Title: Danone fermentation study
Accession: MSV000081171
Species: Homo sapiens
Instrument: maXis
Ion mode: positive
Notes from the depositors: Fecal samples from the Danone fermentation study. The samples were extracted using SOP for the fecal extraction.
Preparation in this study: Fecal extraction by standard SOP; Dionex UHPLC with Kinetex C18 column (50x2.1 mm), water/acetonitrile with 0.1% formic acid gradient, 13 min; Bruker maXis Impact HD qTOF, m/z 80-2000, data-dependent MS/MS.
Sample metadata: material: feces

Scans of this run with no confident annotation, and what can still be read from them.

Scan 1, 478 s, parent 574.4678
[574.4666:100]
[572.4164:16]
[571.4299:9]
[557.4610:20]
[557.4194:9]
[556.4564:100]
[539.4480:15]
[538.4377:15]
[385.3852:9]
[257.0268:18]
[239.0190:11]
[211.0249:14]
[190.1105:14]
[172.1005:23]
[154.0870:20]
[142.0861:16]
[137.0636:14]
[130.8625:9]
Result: Tentative composition C32H64NO7+.

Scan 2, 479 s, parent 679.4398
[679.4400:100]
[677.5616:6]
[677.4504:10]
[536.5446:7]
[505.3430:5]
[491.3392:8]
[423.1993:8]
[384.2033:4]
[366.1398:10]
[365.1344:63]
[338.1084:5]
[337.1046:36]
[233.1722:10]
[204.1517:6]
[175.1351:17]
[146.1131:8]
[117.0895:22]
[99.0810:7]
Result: Ion formula C36H64NaO10+; adduct and structure open. This ion alone may not settle the call.

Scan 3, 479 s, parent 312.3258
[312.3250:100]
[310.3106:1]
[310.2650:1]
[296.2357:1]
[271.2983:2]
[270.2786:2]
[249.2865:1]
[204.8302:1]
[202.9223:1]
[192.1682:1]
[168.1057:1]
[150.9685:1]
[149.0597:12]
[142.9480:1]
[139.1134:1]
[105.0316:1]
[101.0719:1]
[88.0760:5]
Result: Ion formula C20H42NO+; adduct and structure open. This scan alone may not settle the call.

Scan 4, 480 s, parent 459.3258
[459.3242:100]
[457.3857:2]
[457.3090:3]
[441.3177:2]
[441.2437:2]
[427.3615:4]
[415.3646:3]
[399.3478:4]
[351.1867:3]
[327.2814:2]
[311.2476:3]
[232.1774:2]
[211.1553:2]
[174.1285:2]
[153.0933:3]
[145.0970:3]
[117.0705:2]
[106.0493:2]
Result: Tentative composition C30H44NaO2+. This ion alone may not settle the call.

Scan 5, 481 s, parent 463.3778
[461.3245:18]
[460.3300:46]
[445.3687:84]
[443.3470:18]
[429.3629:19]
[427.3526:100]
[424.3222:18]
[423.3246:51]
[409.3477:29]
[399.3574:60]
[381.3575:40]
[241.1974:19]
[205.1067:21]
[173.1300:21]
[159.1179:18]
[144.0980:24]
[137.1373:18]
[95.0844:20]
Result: Tentative composition C29H51O4+. Much of the strong signal is not assigned to this ion.

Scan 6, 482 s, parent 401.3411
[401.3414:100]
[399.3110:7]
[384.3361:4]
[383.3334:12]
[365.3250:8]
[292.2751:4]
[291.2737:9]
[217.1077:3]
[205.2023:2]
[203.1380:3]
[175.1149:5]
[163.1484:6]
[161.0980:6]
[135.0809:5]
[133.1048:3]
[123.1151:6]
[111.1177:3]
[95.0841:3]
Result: Tentative composition C27H45O2+.

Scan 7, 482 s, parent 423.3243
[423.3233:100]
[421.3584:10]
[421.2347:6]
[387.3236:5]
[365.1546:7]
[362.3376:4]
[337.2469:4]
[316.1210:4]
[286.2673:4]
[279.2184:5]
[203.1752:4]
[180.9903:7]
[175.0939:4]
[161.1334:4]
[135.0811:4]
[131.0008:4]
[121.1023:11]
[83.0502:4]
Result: Ion formula C27H44NaO2+; adduct and structure open. This ion alone may not settle the call.

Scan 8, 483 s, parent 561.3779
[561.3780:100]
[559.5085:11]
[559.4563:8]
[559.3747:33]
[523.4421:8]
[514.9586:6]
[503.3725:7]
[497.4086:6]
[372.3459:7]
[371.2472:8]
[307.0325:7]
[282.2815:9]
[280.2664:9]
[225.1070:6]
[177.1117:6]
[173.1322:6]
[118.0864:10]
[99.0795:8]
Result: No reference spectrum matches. Formula: undetermined. Small ions: 173.1322 C13H17+, 118.0864 C5H12NO2+.

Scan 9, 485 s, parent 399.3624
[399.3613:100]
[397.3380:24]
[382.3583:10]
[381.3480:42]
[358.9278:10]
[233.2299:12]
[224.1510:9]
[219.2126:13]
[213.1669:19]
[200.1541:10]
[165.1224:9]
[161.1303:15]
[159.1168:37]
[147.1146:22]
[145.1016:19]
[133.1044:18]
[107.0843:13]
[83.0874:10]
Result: Ion formula C28H47O+; adduct and structure open.

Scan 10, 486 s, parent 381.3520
[381.3522:100] (precursor)
[173.1314:5]
[161.1316:6] (C12H17+)
[159.1171:15] (C12H15+)
[157.1018:4] (C12H13+)
[147.1167:11] (C11H15+)
[145.1008:15] (C11H13+)
[133.0997:9]
[131.0885:4]
[121.1018:3] (C9H13+)
[117.0692:3] (C9H9+)
[111.1182:3]
[109.1001:2]
[107.0847:3] (C8H11+)
[97.1011:3] (C7H13+)
[95.0858:4] (C7H11+)
[83.0846:3] (C6H11+)
[81.0698:7] (C6H9+)
Result: C28H45+; most likely C28H48O2 as [M+H-2H2O]+. No structure assigned. Confidence 0.80.
Possible structures for C28H48O2 [M+H-2H2O]+ (probability): CC(C)C(C)CCC(C)C1CCC2C3C(O)C=C4CC(O)CCC4(C)C3CCC12C, p=10%; not listed, p=90%

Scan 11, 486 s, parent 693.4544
[693.4552:100] (precursor)
[691.5132:3]
[691.4455:7]
[690.4436:1]
[507.3463:1]
[506.3577:2]
[505.3508:9]
[505.3049:1]
[503.3193:1] (C24H48NaO9+)
[438.2205:2]
[437.2159:6] (C21H34NaO8+)
[412.2922:1]
[249.1082:1]
[227.1290:1]
[215.1558:1]
[211.0940:2] (C9H16NaO4+)
[189.1076:1]
[125.0973:2]
Result: Tentative composition C37H66NaO10+.

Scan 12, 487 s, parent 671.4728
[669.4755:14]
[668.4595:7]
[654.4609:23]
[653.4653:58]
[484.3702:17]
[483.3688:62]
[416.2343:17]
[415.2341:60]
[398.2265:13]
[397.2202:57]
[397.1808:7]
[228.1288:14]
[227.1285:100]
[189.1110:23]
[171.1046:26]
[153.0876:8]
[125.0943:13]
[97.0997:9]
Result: Ion formula C37H67O10+; adduct and structure open. This scan alone may not settle the call.

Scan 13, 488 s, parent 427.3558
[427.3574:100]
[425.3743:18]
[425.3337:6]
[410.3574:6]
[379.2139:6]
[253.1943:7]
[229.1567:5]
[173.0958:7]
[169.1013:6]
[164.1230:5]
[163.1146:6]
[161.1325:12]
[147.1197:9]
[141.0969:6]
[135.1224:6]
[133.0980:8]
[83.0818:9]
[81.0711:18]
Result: Tentative composition C29H47O2+. This scan alone may not settle the call.

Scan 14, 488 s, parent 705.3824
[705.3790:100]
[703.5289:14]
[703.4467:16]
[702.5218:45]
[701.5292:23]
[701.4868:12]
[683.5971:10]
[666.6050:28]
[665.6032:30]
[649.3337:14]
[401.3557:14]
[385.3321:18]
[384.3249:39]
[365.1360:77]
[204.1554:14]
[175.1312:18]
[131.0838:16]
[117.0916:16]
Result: Tentative composition C36H58NaO12+.

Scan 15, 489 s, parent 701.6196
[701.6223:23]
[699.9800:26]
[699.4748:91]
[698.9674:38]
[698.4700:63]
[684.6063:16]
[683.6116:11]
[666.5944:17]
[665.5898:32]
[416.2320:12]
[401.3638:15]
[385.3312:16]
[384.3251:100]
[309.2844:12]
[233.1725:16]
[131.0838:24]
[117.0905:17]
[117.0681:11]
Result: Tentative composition C44H81N2O4+. This scan alone may not settle the call.

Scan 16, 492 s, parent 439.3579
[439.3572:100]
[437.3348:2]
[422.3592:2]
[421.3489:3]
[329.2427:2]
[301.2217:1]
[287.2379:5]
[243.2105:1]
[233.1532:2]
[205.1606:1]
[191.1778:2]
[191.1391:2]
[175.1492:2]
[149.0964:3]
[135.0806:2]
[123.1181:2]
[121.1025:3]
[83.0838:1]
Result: Ion formula C30H47O2+; adduct and structure open.

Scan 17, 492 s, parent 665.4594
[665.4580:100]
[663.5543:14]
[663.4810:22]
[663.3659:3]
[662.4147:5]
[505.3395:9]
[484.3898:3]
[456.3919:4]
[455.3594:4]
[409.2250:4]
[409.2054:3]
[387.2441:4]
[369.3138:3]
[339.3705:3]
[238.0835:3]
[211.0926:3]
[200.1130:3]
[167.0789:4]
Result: Ion formula C36H66NaO9+; adduct and structure open. This ion alone may not settle the call.

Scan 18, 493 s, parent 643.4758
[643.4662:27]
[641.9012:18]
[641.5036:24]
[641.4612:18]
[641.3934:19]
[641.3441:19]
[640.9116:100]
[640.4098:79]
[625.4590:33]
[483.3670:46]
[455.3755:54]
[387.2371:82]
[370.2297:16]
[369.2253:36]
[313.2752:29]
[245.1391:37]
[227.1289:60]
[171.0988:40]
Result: Tentative composition C36H67O9+. This scan alone may not settle the call.

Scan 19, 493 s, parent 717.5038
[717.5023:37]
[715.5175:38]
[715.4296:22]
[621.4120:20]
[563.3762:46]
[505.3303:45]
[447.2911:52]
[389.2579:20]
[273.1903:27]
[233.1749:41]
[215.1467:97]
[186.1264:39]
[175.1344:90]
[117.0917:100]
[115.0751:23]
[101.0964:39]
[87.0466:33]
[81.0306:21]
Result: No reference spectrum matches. Formula: undetermined. Small ions: 115.0751 C6H11O2+, 101.0964 C6H13O+.

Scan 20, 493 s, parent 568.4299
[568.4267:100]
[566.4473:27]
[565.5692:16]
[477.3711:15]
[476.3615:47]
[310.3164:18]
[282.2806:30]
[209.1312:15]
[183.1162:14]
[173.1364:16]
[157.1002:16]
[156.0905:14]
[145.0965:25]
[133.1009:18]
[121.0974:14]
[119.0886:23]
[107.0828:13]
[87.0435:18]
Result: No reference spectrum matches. Formula: undetermined. Small ions: 145.0965 C6H13N2O2+, 133.1009 C10H13+, 121.0974 C4H13N2O2+, 87.0435 C4H7O2+.

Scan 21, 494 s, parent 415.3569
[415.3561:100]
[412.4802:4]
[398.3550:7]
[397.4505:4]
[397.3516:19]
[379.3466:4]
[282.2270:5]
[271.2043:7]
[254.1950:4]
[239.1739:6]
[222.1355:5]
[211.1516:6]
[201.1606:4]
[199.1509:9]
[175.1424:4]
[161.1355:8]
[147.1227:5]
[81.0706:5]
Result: Tentative composition C28H47O2+.

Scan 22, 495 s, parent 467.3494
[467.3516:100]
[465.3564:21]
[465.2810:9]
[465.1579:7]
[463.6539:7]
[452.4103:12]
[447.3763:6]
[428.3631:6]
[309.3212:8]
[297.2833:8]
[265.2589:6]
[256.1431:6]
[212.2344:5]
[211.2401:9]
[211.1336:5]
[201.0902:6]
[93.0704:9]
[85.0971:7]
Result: Ion formula C29H48NaO3+; adduct and structure open. This ion alone may not settle the call.

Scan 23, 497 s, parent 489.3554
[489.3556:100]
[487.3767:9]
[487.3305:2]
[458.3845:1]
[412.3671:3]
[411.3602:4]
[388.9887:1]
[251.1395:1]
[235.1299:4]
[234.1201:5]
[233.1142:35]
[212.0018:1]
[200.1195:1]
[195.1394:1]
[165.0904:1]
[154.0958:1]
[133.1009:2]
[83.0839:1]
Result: Tentative composition C30H49O5+. This scan alone may not settle the call.

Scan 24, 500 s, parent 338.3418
[338.3402:100] (precursor)
[321.3148:26] (C22H41O+ (loss of NH3))
[303.3077:10]
[296.3004:3]
[240.2281:4]
[198.1904:3]
[184.1711:3]
[170.1537:3] (C10H20NO+)
[156.1432:3]
[135.1169:6] (C10H15+)
[121.0990:4]
[114.0906:3] (C6H12NO+)
[111.1155:6]
[109.1017:6] (C8H13+)
[100.0773:5]
[97.1008:11] (C7H13+)
[97.0656:5] (C6H9O+)
[83.0865:4] (C6H11+)
Result: Tentatively the lipid FA 22:1 amide (C22H43NO, [M+H]+). This scan alone may not settle the call. Confidence 0.51.

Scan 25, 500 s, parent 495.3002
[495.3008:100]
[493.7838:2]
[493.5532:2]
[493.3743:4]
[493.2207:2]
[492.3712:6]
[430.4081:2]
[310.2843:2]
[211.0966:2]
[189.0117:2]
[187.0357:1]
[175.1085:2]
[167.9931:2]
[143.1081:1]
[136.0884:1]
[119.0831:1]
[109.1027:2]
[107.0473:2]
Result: Ion formula C29H45NaO3P+; adduct and structure open. This ion alone may not settle the call.
